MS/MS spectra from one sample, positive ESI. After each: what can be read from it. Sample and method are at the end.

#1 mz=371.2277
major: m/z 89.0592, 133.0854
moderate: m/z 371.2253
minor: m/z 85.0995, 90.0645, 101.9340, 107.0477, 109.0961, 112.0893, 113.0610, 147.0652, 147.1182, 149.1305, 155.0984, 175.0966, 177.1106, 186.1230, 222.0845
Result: The ion is C16H35O9+. This scan alone may not settle the call. Confidence 0.95. RT = 0.7 min.
Peak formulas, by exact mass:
89.0592 = C4H9O2+
133.0854 = C6H13O3+
147.0652 = C6H11O4+
175.0966 = C8H15O4+

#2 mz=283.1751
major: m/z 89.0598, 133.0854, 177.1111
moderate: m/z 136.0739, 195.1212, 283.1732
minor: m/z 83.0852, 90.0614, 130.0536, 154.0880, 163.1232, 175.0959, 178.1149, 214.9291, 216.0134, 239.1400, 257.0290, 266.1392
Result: Tentatively Hexaethylene glycol, OCCOCCOCCOCCOCCOCCO (C12H26O7, [M+H]+). This scan alone may not settle the call. Confidence 0.54. RT = 0.6 min.
Peak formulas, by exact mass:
83.0852 = C6H11+
89.0598 = C4H9O2+
133.0854 = C6H13O3+
177.1111 = C8H17O4+
283.1732 = precursor
Candidates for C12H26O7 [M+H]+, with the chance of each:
Hexaethylene glycol, OCCOCCOCCOCCOCCOCCO 0.54
other 0.46

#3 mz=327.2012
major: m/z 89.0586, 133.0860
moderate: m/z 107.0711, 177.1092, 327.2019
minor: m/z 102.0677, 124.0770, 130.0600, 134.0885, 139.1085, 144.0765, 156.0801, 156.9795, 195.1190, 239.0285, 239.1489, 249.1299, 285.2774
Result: Tentative composition C14H31O8+. RT = 0.7 min

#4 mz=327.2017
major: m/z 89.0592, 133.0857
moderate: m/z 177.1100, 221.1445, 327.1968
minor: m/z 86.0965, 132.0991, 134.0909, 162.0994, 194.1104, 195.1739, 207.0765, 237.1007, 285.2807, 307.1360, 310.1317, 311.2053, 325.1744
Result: Tentatively heptaethylene glycol, OCCOCCOCCOCCOCCOCCOCCO (C14H30O8, [M+H]+). Likely class: Organooxygen compounds. Confidence 0.50. RT = 0.6 min.
Peak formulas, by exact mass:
89.0592 = C4H9O2+
133.0857 = C6H13O3+
195.1739 = C13H23O+
Candidates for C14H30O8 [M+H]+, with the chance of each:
heptaethylene glycol, OCCOCCOCCOCCOCCOCCOCCO 0.50
other 0.50

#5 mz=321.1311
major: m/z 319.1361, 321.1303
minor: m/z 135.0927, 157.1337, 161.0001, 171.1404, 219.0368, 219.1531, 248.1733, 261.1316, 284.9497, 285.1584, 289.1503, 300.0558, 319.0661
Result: The ion is C12H26KO7+. Another ion of the same compound would help confirm this. RT = 0.6 min

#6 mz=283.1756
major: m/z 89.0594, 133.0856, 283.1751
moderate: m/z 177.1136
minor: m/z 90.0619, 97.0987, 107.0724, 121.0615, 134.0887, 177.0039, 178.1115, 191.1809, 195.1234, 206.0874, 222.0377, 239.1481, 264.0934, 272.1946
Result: Tentatively Hexaethylene glycol, OCCOCCOCCOCCOCCOCCO (C12H26O7, [M+H]+). This scan alone may not settle the call. Confidence 0.54. RT = 0.6 min.
Peak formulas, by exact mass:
89.0594 = C4H9O2+
133.0856 = C6H13O3+
195.1234 = C8H19O5+ (loss of C4H8O2)
239.1481 = C10H23O6+ (loss of C2H4O)
283.1751 = precursor
Candidates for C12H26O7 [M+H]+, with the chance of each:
Hexaethylene glycol, OCCOCCOCCOCCOCCOCCO 0.54
other 0.46

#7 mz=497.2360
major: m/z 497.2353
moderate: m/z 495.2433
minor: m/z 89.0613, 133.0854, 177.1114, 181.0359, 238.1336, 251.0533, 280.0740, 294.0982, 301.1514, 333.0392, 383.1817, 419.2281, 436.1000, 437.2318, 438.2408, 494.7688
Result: Not annotated. RT = 0.7 min

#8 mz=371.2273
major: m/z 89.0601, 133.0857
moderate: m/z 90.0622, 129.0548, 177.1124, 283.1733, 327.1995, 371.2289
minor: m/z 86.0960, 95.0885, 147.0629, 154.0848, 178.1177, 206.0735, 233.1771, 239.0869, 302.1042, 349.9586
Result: Tentative composition C16H35O9+. Confidence 0.89. RT = 0.7 min.
Peak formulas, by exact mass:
89.0601 = C4H9O2+
129.0548 = C6H9O3+
133.0857 = C6H13O3+
177.1124 = C8H17O4+
371.2289 = precursor

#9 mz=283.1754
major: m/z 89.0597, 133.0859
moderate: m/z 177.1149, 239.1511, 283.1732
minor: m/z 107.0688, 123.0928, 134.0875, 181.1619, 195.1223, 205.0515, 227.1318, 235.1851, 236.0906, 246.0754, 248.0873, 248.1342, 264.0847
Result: Tentatively Hexaethylene glycol, OCCOCCOCCOCCOCCOCCO (C12H26O7, [M+H]+). This scan alone may not settle the call. Confidence 0.54. RT = 0.6 min.
Peak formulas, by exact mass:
89.0597 = C4H9O2+
133.0859 = C6H13O3+
195.1223 = C8H19O5+ (loss of C4H8O2)
283.1732 = precursor
Candidates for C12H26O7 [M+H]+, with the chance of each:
Hexaethylene glycol, OCCOCCOCCOCCOCCOCCO 0.54
other 0.46

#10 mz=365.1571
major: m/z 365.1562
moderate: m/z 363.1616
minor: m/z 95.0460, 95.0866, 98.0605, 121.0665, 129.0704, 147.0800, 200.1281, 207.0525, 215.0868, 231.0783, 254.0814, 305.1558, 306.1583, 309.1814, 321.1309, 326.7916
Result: Small ions: 129.0704 C10H9+, 98.0605 C5H8NO+. RT = 0.6 min

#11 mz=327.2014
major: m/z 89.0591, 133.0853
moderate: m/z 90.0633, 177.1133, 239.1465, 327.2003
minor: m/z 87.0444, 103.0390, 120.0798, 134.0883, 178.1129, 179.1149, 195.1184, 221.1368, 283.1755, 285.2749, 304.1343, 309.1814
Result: [M+H]+ of C14H30O8, probably heptaethylene glycol, OCCOCCOCCOCCOCCOCCOCCO. Likely class: Organooxygen compounds. This scan alone may not settle the call. Confidence 0.76. RT = 0.7 min.
Peak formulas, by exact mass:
87.0444 = C4H7O2+
89.0591 = C4H9O2+ (*CCOCCO)
103.0390 = C4H7O3+
133.0853 = C6H13O3+ (*CCOCCOCCO)
283.1755 = C12H27O7+ (loss of C2H4O)
327.2003 = precursor
Candidates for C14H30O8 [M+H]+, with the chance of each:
heptaethylene glycol, OCCOCCOCCOCCOCCOCCOCCO 0.76
other 0.24

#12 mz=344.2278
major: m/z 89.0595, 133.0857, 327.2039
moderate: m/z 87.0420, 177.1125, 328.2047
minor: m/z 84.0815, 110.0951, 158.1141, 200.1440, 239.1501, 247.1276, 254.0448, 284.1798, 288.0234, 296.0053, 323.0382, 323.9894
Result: The ion is C14H34NO8+. Likely class: Organooxygen compounds. This scan alone may not settle the call. Confidence 0.98. RT = 0.7 min.
Peak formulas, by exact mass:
89.0595 = C4H9O2+
133.0857 = C6H13O3+
177.1125 = C8H17O4+

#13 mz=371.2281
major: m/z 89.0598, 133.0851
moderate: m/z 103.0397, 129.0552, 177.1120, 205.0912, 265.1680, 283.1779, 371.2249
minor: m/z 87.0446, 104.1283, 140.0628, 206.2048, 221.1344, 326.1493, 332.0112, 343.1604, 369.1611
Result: Tentative composition C16H35O9+. Confidence 0.78. RT = 0.7 min.
Peak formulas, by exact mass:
87.0446 = C4H7O2+
89.0598 = C4H9O2+
103.0397 = C4H7O3+
129.0552 = C6H9O3+
133.0851 = C6H13O3+
177.1120 = C8H17O4+
371.2249 = precursor

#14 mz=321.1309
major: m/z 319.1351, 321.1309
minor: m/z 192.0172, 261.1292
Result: The ion is C12H26KO7+. Another ion of the same compound would help confirm this. RT = 0.6 min

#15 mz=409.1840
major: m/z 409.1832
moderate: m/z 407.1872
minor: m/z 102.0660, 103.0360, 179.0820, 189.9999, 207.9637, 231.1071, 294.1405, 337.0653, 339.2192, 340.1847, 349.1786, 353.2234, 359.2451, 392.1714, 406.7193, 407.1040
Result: Small ions: 102.0660 C3H8N3O+. RT = 0.6 min

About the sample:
Species: Homo sapiens
MS platform: maXis
Method: maXis QTOF LC-MS
Title: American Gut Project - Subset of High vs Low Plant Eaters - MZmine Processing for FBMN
